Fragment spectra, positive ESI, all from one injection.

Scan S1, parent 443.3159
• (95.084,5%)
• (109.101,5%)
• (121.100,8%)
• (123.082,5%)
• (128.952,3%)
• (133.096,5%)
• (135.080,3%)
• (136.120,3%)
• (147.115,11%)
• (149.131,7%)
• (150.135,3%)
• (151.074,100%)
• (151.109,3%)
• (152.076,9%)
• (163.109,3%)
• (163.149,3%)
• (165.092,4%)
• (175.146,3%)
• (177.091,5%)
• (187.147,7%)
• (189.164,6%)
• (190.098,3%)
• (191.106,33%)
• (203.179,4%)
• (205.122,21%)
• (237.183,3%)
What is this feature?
Ion C28H43O4+, likely [M+H]+ of C28H42O4; structure open. Retention 460 s.
Peak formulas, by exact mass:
- m/z 95.084 C7H11+
- m/z 109.101 C8H13+
- m/z 121.100 C9H13+
- m/z 147.115 C11H15+
- m/z 149.131 C11H17+
- m/z 151.074 C9H11O2+
- m/z 187.147 C14H19+
- m/z 191.106 C12H15O2+
- m/z 203.179 C15H23+
- m/z 205.122 C13H17O2+
Candidates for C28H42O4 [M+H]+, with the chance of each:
- 15% COC(=O)C(C)CCCC(C)=CCCC(C)=CCCC1(C)CCc2cc(O)cc(C)c2O1
- 11% CC(=CCCC(C)=CCCC1(C)CCc2cc(O)c(C)c(C)c2O1)CCC=C(CO)CO
- 5% CC(=CCCC(C)=CCCC1(C)CCc2c(C)c(O)cc(C)c2O1)CCC=C(CO)CO
- 3% CC(=CCCC1(C)CCc2c(C)c(O)cc(C)c2O1)CCC=C(C)CCCC(C)C(=O)O
- 66% none of these

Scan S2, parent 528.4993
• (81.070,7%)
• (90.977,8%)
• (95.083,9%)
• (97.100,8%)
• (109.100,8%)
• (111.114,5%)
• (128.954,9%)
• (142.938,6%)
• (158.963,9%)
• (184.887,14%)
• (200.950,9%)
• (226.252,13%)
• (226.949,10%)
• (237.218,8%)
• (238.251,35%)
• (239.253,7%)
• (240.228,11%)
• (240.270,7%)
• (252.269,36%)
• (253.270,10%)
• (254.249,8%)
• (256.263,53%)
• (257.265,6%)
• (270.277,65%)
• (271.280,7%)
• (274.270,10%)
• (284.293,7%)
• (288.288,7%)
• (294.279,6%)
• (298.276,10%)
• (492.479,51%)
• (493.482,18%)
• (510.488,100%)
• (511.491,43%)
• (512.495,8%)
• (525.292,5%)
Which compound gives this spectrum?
Best ion formula, uncertain: C32H66NO4+. This spectrum alone may not be enough to confirm it. Retention 574 s.
Peak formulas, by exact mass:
- m/z 81.070 C6H9+
- m/z 97.100 C7H13+
- m/z 109.100 C8H13+
- m/z 226.252 C15H32N+
- m/z 237.218 C16H29O+
- m/z 238.251 C16H32N+
- m/z 256.263 C16H34NO+
- m/z 270.277 C17H36NO+
- m/z 284.293 C18H38NO+
- m/z 288.288 C17H38NO2+
- m/z 510.488 C32H64NO3+ (H2O lost)

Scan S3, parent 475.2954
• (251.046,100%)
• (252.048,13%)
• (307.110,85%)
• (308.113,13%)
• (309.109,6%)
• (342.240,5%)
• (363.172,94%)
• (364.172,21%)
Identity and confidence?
Ion C28H44O4P+, likely [M+H]+ of C28H43O4P; structure open. Retention 465 s.

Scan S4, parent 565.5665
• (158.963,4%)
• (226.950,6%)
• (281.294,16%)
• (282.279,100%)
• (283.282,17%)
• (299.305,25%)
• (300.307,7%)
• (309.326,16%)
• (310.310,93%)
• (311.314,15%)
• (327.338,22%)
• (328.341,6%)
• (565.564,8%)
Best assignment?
Likely N-[2-(hexadecanoylamino)ethyl]octadecanamide, CCCCCCCCCCCCCCCCCC(=O)NCCNC(=O)CCCCCCCCCCCCCCC or a close isomer (C36H72N2O2, [M+H]+). Retention 574 s.
Peak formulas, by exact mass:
- m/z 281.294 C18H37N2+
- m/z 282.279 C18H36NO+
- m/z 299.305 C18H39N2O+
- m/z 309.326 C20H41N2+
- m/z 310.310 C20H40NO+
- m/z 565.564 C36H73N2O2+ precursor
Candidates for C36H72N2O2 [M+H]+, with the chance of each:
- 73% N-[2-(hexadecanoylamino)ethyl]octadecanamide, CCCCCCCCCCCCCCCCCC(=O)NCCNC(=O)CCCCCCCCCCCCCCC
- 27% none of these

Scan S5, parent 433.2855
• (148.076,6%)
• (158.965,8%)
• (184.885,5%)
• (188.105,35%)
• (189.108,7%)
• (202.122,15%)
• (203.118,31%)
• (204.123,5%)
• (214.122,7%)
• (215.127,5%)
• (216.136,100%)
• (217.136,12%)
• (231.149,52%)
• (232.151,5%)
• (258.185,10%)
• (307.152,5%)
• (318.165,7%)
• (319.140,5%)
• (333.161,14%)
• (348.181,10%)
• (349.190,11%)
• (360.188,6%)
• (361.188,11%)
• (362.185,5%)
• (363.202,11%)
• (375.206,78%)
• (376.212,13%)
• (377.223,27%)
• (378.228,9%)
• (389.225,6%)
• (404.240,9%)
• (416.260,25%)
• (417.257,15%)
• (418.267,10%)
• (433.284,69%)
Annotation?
[M+H]+ of C28H36N2O2, probably CCOc1ccc2c(c1)C(C)=CC(C)(C)N2c1cc(OCC)cc2c1NC(C)(C)C=C2C. This scan alone may not settle the call. Retention 514 s.
Peak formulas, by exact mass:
- m/z 148.076 C9H10NO+
- m/z 188.105 C12H14NO+
- m/z 202.122 C13H16NO+
- m/z 203.118 C12H15N2O+
- m/z 214.122 C14H16NO+
- m/z 216.136 C14H18NO+
- m/z 231.149 C14H19N2O+
- m/z 258.185 C17H24NO+ (C11H13NO lost)
- m/z 319.140 C20H19N2O2+ (C8H18 lost)
- m/z 349.190 C22H25N2O2+ (C6H12 lost)
- m/z 361.188 C23H25N2O2+ (C5H12 lost)
- m/z 363.202 C23H27N2O2+ (C5H10 lost)
- m/z 375.206 C24H27N2O2+ (C4H10 lost)
- m/z 377.223 C24H29N2O2+ (C4H8 lost)
- m/z 433.284 C28H37N2O2+ precursor
Candidates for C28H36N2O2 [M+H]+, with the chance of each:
- 75% CCOc1ccc2c(c1)C(C)=CC(C)(C)N2c1cc(OCC)cc2c1NC(C)(C)C=C2C
- 25% none of these

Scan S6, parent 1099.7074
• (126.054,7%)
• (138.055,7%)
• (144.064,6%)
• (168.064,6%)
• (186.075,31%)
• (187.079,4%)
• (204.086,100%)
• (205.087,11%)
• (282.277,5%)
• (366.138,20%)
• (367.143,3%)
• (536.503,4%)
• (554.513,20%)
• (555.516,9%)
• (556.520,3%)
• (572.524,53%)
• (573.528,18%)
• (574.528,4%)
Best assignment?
Ion C54H103N2O20+, likely [M+H]+ of C54H102N2O20; structure open. Retention 516 s.
Peak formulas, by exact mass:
- m/z 126.054 C6H8NO2+
- m/z 138.055 C7H8NO2+
- m/z 144.064 C6H10NO3+
- m/z 168.064 C8H10NO3+
- m/z 186.075 C8H12NO4+
- m/z 204.086 C8H14NO5+
- m/z 282.277 C18H36NO+
- m/z 366.138 C14H24NO10+

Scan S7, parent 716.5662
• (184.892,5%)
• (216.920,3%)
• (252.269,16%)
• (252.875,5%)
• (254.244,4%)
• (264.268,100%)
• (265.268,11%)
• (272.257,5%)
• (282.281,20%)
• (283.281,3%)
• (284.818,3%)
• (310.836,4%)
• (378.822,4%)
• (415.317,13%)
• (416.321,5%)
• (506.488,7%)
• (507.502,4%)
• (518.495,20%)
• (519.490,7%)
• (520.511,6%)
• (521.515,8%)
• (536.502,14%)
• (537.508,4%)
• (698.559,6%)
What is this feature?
Ion C40H78NO9+, likely [M+H]+ of C40H77NO9; structure open. Likely class: Sphingolipids. This scan alone may not settle the call. Retention 571 s.
Peak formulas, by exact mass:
- m/z 252.269 C17H34N+
- m/z 264.268 C18H34N+
- m/z 272.257 C16H34NO2+
- m/z 506.488 C33H64NO2+
- m/z 519.490 C38H63+ (C2H15NO9 lost)
- m/z 536.502 C34H66NO3+ (C6H12O6 lost)

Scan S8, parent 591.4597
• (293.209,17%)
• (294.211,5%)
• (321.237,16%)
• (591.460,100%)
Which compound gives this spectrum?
Best ion formula, uncertain: C34H64NaO6+. Retention 490 s.
Peak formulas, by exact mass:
- m/z 293.209 C18H29O3+
- m/z 321.237 C18H34NaO3+
- m/z 591.460 C34H64NaO6+ precursor

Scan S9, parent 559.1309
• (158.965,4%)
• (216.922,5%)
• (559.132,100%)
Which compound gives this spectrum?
Likely siloxane background ion. This scan alone may not settle the call. Retention 496 s.

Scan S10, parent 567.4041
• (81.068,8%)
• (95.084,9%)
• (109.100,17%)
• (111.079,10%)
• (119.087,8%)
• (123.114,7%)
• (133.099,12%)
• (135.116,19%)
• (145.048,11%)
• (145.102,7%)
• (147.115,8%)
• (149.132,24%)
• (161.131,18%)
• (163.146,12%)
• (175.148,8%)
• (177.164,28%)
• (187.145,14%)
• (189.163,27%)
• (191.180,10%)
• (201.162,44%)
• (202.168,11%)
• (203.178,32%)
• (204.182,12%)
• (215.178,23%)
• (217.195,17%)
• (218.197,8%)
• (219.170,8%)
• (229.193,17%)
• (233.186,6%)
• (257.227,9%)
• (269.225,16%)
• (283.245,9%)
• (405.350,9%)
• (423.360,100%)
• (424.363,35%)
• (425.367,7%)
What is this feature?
Best ion formula, uncertain: C36H55O5+. Retention 463 s.
Peak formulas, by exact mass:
- m/z 95.084 C7H11+
- m/z 109.100 C8H13+
- m/z 111.079 C7H11O+
- m/z 133.099 C10H13+
- m/z 135.116 C10H15+
- m/z 145.048 C6H9O4+
- m/z 147.115 C11H15+
- m/z 149.132 C11H17+
- m/z 161.131 C12H17+
- m/z 175.148 C13H19+
- m/z 177.164 C13H21+
- m/z 189.163 C14H21+
- m/z 201.162 C15H21+
- m/z 203.178 C15H23+
- m/z 215.178 C16H23+
- m/z 217.195 C16H25+
- m/z 229.193 C17H25+
- m/z 257.227 C19H29+
- m/z 269.225 C20H29+
- m/z 405.350 C30H45+ (C6H10O5 lost)
- m/z 423.360 C30H47O+ (C6H8O4 lost)
Candidates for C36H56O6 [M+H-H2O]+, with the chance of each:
- 14% CC1=C(O)C(=O)CC(OC2CC(C)(C)CC3C4=CCC5C6(C)CCC(O)C(C)(CO)C6CCC5(C)C4(C)CCC23C)O1
- 86% none of these

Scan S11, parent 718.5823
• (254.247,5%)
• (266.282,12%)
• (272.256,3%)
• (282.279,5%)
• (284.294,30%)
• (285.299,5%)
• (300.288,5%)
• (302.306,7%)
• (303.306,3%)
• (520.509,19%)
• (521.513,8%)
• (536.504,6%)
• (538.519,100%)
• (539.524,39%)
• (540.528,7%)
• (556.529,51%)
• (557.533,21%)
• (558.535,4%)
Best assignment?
Likely the lipid HexCer 34:0;O3 (C40H79NO9, [M+H]+). Retention 561 s.
Peak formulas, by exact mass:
- m/z 254.247 C16H32NO+
- m/z 266.282 C18H36N+
- m/z 284.294 C18H38NO+
- m/z 300.288 C18H38NO2+
- m/z 302.306 C18H40NO2+
- m/z 520.509 C34H66NO2+ (C6H14O7 lost)
- m/z 536.504 C34H66NO3+ (C6H14O6 lost)
- m/z 538.519 C34H68NO3+ (C6H12O6 lost)
- m/z 556.529 C34H70NO4+ (C6H10O5 lost)

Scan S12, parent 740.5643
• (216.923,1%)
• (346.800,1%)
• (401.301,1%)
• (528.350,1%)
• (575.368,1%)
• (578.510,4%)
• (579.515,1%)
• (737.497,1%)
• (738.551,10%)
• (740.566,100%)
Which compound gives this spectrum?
Ion formula C40H79NNaO9+; adduct and structure open. This ion alone may not settle the call. Retention 563 s.

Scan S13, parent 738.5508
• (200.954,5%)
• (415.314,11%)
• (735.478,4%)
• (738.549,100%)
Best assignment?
Likely the lipid HexCer 34:1;O3 (C40H77NO9, [M+Na]+). This scan alone may not settle the call. Retention 572 s.
Peak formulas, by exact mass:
- m/z 415.314 C25H44NaO3+
- m/z 738.549 C40H77NNaO9+ precursor

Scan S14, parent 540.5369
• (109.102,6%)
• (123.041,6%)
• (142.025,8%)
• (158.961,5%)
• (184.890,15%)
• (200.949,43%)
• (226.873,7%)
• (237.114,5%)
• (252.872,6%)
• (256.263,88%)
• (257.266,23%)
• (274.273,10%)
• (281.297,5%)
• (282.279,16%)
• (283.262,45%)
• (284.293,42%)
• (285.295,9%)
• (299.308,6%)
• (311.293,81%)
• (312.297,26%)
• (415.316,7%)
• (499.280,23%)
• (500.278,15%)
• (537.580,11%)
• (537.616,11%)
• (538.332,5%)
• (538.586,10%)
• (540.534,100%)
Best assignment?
Best ion formula, uncertain: C34H70NO3+. This scan alone may not settle the call. Retention 573 s.
Peak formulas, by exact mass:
- m/z 256.263 C16H34NO+
- m/z 274.273 C16H36NO2+
- m/z 282.279 C18H36NO+
- m/z 283.262 C18H35O2+
- m/z 284.293 C18H38NO+
- m/z 311.293 C20H39O2+
- m/z 540.534 C34H70NO3+ precursor

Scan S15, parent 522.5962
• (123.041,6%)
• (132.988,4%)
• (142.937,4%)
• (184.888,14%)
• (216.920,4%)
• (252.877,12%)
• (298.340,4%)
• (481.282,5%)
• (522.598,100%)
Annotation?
Likely inorganic or metal-containing ion. Retention 568 s.

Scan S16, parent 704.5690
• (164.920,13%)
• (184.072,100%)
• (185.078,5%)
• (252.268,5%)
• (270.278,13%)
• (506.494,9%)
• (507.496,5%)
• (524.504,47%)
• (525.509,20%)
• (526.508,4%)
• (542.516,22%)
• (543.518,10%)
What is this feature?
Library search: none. Formula: undetermined. Neutral losses: C6H10O5 to 542.516, C6H12O6 to 524.504. Retention 545 s.

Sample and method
Species: Mus musculus
MS platform: maXis
Material: feces
Time: day 10
Treatment: Salmonella infection
Sex: female
Health: healthy
Method: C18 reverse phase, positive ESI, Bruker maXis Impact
Extract: 50% methanol
Study: SEED - Mouse Fecal Samples
Accession: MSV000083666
